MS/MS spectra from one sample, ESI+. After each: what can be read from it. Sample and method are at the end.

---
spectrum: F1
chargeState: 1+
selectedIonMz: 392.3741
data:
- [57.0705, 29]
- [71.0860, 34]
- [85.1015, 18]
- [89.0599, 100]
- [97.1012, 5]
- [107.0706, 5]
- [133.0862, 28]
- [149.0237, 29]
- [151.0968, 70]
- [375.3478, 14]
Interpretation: Tentatively 2-[2-(2-hexadecoxyethoxy)ethoxy]ethanol, CCCCCCCCCCCCCCCCOCCOCCOCCO or a related isomer (C22H46O4, [M+NH4]+). (p = 0.51). Observed at 5.5 min.
Assigned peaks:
  57.0705 C4H9+
  71.0860 C5H11+
  85.1015 C6H13+
  97.1012 C7H13+
  107.0706 C4H11O3+
  151.0968 C6H15O4+
  375.3478 C22H47O4+
Structure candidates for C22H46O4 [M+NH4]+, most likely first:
  2-[2-(2-hexadecoxyethoxy)ethoxy]ethanol, CCCCCCCCCCCCCCCCOCCOCCOCCO, p=0.51
  2-[2-[2-(2-hexyldecoxy)ethoxy]ethoxy]ethanol, CCCCCCCCC(CCCCCC)COCCOCCOCCO, p=0.04
  CC(C)CCCCCCCCCCCCCOCCOCCOCCO (in silico), p=0.03
  other, p=0.42

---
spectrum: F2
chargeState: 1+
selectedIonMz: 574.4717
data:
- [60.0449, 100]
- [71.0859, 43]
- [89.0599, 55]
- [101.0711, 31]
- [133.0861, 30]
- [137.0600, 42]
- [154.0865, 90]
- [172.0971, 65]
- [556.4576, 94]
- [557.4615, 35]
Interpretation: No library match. Formula: undetermined. Low-mass fragments fit 101.0711 C4H9N2O+, 89.0599 C4H9O2+, 71.0859 C5H11+, 60.0449 C2H6NO+. Observed at 5.6 min.

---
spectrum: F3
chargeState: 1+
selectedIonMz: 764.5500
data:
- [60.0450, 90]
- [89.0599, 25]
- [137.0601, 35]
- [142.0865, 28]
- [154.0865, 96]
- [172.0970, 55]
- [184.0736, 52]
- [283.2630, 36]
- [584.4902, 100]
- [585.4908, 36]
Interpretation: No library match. Formula: undetermined. Low-mass fragments fit 89.0599 C4H9O2+, 60.0450 C2H6NO+. Observed at 5.6 min.

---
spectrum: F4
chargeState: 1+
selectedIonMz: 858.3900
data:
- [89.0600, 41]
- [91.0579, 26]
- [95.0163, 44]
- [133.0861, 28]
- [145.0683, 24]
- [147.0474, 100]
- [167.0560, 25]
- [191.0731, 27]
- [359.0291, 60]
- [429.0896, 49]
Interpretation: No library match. Formula: undetermined. Low-mass fragments fit 89.0600 C4H9O2+. Observed at 5.6 min.

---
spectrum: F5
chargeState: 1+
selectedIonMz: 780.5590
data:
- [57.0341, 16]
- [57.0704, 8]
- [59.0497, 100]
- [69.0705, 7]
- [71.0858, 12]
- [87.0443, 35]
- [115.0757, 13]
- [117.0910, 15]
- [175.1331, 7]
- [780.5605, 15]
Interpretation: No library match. Formula: undetermined. Low-mass fragments fit 115.0757 C6H11O2+, 87.0443 C4H7O2+, 71.0858 C5H11+, 69.0705 C5H9+, 59.0497 C3H7O+, 57.0704 C4H9+, 57.0341 C3H5O+. Observed at 5.6 min.

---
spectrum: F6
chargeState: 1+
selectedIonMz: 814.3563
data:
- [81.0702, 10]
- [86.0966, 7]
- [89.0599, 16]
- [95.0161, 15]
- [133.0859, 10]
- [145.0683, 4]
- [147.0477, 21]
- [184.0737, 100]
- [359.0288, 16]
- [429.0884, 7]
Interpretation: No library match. Formula: undetermined. Low-mass fragments fit 89.0599 C4H9O2+, 86.0966 C5H12N+, 81.0702 C6H9+. Observed at 5.6 min.

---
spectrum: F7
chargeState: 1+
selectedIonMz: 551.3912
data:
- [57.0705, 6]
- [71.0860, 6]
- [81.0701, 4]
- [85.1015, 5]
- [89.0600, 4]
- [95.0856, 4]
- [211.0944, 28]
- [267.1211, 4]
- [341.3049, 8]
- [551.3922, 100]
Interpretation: Tentative composition C30H56NaO7+. Observed at 5.6 min.
Assigned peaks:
  57.0705 C4H9+
  71.0860 C5H11+
  81.0701 C6H9+
  85.1015 C6H13+
  95.0856 C7H11+
  211.0944 C9H16NaO4+
  267.1211 C12H20NaO5+
  341.3049 C21H41O3+
  551.3922 C30H56NaO7+ (precursor)

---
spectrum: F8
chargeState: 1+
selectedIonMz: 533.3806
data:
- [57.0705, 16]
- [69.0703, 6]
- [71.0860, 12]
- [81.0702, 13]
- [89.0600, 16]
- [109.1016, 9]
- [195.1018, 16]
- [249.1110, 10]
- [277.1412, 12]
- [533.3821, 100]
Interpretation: Ion C30H54NaO6+, likely [M+Na]+ of C30H54O6; structure open. A better scan would help confirm this. (p = 0.77). Observed at 5.6 min.
Assigned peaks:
  57.0705 C4H9+
  69.0703 C5H9+
  71.0860 C5H11+
  81.0702 C6H9+
  109.1016 C8H13+
  195.1018 C11H15O3+
  277.1412 C14H22NaO4+
  533.3821 C30H54NaO6+ (precursor)

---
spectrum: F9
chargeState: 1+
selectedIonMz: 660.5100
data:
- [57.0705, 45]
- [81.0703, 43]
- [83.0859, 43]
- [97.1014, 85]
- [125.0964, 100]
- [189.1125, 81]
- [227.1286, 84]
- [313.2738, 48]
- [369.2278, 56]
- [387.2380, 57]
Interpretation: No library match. Formula: undetermined. Low-mass fragments fit 125.0964 C8H13O+, 97.1014 C7H13+, 83.0859 C6H11+, 81.0703 C6H9+, 57.0705 C4H9+. Observed at 5.6 min.

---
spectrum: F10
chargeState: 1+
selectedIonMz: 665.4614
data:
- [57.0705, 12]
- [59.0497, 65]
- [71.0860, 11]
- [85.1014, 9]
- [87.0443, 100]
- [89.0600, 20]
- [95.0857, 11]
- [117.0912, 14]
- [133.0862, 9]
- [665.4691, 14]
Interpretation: Tentative composition C36H66NaO9+. Observed at 5.6 min.
Assigned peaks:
  57.0705 C4H9+
  59.0497 C3H7O+
  71.0860 C5H11+
  85.1014 C6H13+
  87.0443 C4H7O2+
  95.0857 C7H11+
  117.0912 C6H13O2+

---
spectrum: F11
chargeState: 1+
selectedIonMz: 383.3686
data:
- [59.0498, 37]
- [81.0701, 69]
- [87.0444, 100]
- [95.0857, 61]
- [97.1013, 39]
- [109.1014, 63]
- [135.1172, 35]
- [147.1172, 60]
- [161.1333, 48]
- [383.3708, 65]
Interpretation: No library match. Formula: undetermined. Low-mass fragments fit 161.1333 C12H17+, 147.1172 C11H15+, 135.1172 C10H15+, 109.1014 C8H13+, 97.1013 C7H13+, 95.0857 C7H11+, 87.0444 C4H7O2+, 81.0701 C6H9+, 59.0498 C3H7O+. Observed at 5.6 min.

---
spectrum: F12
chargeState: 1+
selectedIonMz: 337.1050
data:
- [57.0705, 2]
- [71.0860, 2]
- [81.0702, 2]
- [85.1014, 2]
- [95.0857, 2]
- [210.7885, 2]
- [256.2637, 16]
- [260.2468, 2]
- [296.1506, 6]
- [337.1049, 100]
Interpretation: Tentative composition C18H18NaO5+. A better scan would help confirm this. Observed at 5.6 min.

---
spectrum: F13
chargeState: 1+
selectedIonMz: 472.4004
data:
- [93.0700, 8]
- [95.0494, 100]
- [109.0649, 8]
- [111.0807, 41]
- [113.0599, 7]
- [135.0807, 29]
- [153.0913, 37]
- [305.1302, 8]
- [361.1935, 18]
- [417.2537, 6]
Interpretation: Tentative composition C27H54NO5+. A better scan would help confirm this. (p = 0.62). Observed at 5.7 min.
Assigned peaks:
  93.0700 C7H9+
  95.0494 C6H7O+
  109.0649 C7H9O+
  111.0807 C7H11O+
  113.0599 C6H9O2+
  135.0807 C9H11O+
  153.0913 C9H13O2+

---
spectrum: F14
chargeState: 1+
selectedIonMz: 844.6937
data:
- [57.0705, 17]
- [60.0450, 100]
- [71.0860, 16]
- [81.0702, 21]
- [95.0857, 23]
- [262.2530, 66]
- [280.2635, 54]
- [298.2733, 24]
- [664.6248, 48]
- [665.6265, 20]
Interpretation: Tentatively the lipid HexCer 42:1;O4 (C48H93NO10, [M+H]+). (p = 0.62). Observed at 5.7 min.
Assigned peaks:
  57.0705 C4H9+
  60.0450 C2H6NO+
  71.0860 C5H11+
  81.0702 C6H9+
  95.0857 C7H11+
  262.2530 C18H32N+
  280.2635 C18H34NO+
  298.2733 C18H36NO2+
  664.6248 C42H82NO4+

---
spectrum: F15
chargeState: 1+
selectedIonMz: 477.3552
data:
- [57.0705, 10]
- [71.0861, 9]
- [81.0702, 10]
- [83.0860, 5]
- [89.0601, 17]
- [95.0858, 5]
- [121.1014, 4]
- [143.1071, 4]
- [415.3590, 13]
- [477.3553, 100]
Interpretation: Tentative composition C27H50NaO5+. A better scan would help confirm this. (p = 0.90). Observed at 5.7 min.
Assigned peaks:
  57.0705 C4H9+
  71.0861 C5H11+
  81.0702 C6H9+
  83.0860 C6H11+
  95.0858 C7H11+
  121.1014 C9H13+
  143.1071 C8H15O2+
  477.3553 C27H50NaO5+ (precursor)

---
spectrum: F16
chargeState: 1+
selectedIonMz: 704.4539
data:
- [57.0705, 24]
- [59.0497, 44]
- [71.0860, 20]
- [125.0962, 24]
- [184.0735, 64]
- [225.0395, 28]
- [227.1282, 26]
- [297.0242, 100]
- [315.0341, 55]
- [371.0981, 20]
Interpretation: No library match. Candidate ion formulas, none certain: C36H67NO10P+, score 0.08. Low-mass fragments fit 71.0860 C5H11+, 59.0497 C3H7O+, 57.0705 C4H9+. Observed at 5.7 min.

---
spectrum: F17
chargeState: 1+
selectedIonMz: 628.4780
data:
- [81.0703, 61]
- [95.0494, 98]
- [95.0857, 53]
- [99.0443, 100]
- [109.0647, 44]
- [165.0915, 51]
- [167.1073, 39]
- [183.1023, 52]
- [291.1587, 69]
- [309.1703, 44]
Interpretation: Tentative composition C35H66NO8+. (p = 0.64). Observed at 5.7 min.
Assigned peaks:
  81.0703 C6H9+
  95.0494 C6H7O+
  95.0857 C7H11+
  99.0443 C5H7O2+
  109.0647 C7H9O+
  165.0915 C10H13O2+
  167.1073 C10H15O2+
  183.1023 C10H15O3+
  291.1587 C17H23O4+
  309.1703 C17H25O5+

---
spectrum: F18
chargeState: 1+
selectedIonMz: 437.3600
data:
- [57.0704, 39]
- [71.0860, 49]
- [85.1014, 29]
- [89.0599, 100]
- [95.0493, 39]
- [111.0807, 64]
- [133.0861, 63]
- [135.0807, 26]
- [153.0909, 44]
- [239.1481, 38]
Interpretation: Tentative composition C27H49O4+. (p = 0.81). Observed at 5.7 min.
Assigned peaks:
  57.0704 C4H9+
  71.0860 C5H11+
  85.1014 C6H13+
  95.0493 C6H7O+
  111.0807 C7H11O+
  135.0807 C9H11O+
  153.0909 C9H13O2+

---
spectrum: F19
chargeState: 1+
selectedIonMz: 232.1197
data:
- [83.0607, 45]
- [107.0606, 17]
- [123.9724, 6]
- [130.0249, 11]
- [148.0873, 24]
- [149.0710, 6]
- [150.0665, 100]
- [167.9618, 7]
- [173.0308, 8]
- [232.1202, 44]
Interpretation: Ion C11H14N5O+, likely [M+H]+ of C11H13N5O; structure open. (p = 0.84). Observed at 5.7 min.
Assigned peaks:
  83.0607 C4H7N2+
  107.0606 C6H7N2+
  148.0873 C8H10N3+
  149.0710 C8H9N2O+
  150.0665 C7H8N3O+
  232.1202 C11H14N5O+ (precursor)

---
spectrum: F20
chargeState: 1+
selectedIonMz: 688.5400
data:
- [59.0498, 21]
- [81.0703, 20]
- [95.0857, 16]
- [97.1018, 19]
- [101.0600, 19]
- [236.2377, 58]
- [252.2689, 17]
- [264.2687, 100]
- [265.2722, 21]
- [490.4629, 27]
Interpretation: Likely the lipid HexCer 32:1;O3 (C38H73NO9, [M+H]+). (p = 0.72). Observed at 5.7 min.
Assigned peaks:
  59.0498 C3H7O+
  81.0703 C6H9+
  95.0857 C7H11+
  97.1018 C7H13+
  101.0600 C5H9O2+
  236.2377 C16H30N+
  252.2689 C17H34N+
  264.2687 C18H34N+
  490.4629 C32H60NO2+

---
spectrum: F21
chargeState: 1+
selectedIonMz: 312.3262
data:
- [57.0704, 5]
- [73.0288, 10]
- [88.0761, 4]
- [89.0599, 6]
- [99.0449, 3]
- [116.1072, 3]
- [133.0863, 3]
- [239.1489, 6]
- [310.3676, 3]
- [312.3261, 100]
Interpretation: The ion is C20H42NO+. A better scan would help confirm this. Observed at 5.7 min.

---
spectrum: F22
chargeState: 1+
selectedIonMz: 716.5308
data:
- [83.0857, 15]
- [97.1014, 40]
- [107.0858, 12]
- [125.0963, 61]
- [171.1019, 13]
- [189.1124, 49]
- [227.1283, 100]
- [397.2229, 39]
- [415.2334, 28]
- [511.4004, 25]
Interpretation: Tentative composition C39H74NO10+. Observed at 5.8 min.
Assigned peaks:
  83.0857 C6H11+
  97.1014 C7H13+
  107.0858 C8H11+
  125.0963 C8H13O+
  171.1019 C9H15O3+
  189.1124 C9H17O4+
  227.1283 C12H19O4+
  415.2334 C21H35O8+
  511.4004 C30H55O6+

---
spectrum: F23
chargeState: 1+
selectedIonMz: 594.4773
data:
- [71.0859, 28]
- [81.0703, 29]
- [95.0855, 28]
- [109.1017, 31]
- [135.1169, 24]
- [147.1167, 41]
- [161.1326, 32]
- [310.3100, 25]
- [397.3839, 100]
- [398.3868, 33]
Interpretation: The ion is C35H64NO6+. A better scan would help confirm this. (p = 0.92). Observed at 5.8 min.
Assigned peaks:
  71.0859 C5H11+
  81.0703 C6H9+
  95.0855 C7H11+
  109.1017 C8H13+
  135.1169 C10H15+
  147.1167 C11H15+
  161.1326 C12H17+
  310.3100 C20H40NO+
  397.3839 C29H49+

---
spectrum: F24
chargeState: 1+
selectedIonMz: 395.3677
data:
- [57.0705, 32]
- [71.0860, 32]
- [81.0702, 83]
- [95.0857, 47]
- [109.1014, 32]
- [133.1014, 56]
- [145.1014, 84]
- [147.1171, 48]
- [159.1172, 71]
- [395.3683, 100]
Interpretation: Ion C29H47+, likely [M+H-2H2O]+ of C29H50O2; structure open. Likely class: Steroids and steroid derivatives. (p = 0.86). Observed at 5.8 min.
Assigned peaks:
  57.0705 C4H9+
  71.0860 C5H11+
  81.0702 C6H9+
  95.0857 C7H11+
  109.1014 C8H13+
  133.1014 C10H13+
  145.1014 C11H13+
  147.1171 C11H15+
  159.1172 C12H15+
  395.3683 C29H47+ (precursor)

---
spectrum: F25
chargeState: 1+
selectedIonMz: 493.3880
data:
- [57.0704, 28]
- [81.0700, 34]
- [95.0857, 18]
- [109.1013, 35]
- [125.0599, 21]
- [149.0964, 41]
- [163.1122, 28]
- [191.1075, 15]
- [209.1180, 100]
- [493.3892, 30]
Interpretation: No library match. Candidate ion formulas, none certain: C30H53O5+, score 0.77. If C30H53O5+: assigned ions: 209.1180 C12H17O3+, 191.1075 C12H15O2+, 163.1122 C11H15O+, 149.0964 C10H13O+, 125.0599 C7H9O2+, 109.1013 C8H13+, 95.0857 C7H11+, 81.0700 C6H9+, 57.0704 C4H9+. Observed at 5.8 min.

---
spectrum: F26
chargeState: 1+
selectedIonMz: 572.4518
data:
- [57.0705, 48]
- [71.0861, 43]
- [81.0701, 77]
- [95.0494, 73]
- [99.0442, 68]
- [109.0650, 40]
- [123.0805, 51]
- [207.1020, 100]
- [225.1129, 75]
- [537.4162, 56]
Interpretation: Tentative composition C32H62NO7+. (p = 0.78). Observed at 5.8 min.
Assigned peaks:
  57.0705 C4H9+
  71.0861 C5H11+
  81.0701 C6H9+
  95.0494 C6H7O+
  99.0442 C5H7O2+
  109.0650 C7H9O+
  123.0805 C8H11O+
  207.1020 C12H15O3+
  225.1129 C12H17O4+
  537.4162 C32H57O6+

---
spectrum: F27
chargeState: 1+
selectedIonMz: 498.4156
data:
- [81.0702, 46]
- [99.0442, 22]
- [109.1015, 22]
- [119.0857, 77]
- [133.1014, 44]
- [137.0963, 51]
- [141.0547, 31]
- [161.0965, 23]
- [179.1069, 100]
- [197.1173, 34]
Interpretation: Tentative composition C29H56NO5+. (p = 0.56). Observed at 5.8 min.
Assigned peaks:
  81.0702 C6H9+
  99.0442 C5H7O2+
  109.1015 C8H13+
  119.0857 C9H11+
  133.1014 C10H13+
  137.0963 C9H13O+
  141.0547 C7H9O3+
  161.0965 C11H13O+
  179.1069 C11H15O2+
  197.1173 C11H17O3+

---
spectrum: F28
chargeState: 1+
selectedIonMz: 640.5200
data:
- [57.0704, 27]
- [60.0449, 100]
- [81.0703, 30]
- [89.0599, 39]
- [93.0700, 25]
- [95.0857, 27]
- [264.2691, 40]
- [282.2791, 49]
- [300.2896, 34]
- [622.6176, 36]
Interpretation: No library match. Formula: undetermined. Low-mass fragments fit 95.0857 C7H11+, 93.0700 C7H9+, 89.0599 C4H9O2+, 81.0703 C6H9+, 60.0449 C2H6NO+, 57.0704 C4H9+. Observed at 5.8 min.

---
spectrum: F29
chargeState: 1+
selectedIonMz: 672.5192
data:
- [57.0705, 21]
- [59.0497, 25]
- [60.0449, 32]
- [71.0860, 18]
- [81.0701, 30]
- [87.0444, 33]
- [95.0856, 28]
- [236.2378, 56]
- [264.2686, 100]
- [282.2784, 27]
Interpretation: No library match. Candidate ion formulas, none certain: C41H70NO6+, score 0.63. If C41H70NO6+: fragment formulas: 282.2784 C18H36NO+, 264.2686 C18H34N+, 236.2378 C16H30N+, 95.0856 C7H11+, 87.0444 C4H7O2+, 81.0701 C6H9+, 71.0860 C5H11+, 59.0497 C3H7O+, 57.0705 C4H9+. Observed at 5.8 min.

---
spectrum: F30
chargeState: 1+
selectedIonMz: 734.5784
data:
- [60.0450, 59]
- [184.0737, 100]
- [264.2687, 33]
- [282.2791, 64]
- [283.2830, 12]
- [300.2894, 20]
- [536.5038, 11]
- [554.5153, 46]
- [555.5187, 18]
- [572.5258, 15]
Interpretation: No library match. Formula: undetermined. Losses from the precursor: C6H10O5 to 572.5258, C6H12O6 to 554.5153. Low-mass fragments fit 60.0450 C2H6NO+. Observed at 5.9 min.

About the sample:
Organism: Homo sapiens
Instrument: Q Exactive
Extract: ethanol-water (9:1)
Method: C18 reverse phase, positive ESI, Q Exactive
Time: day 1
Material: feces
Repository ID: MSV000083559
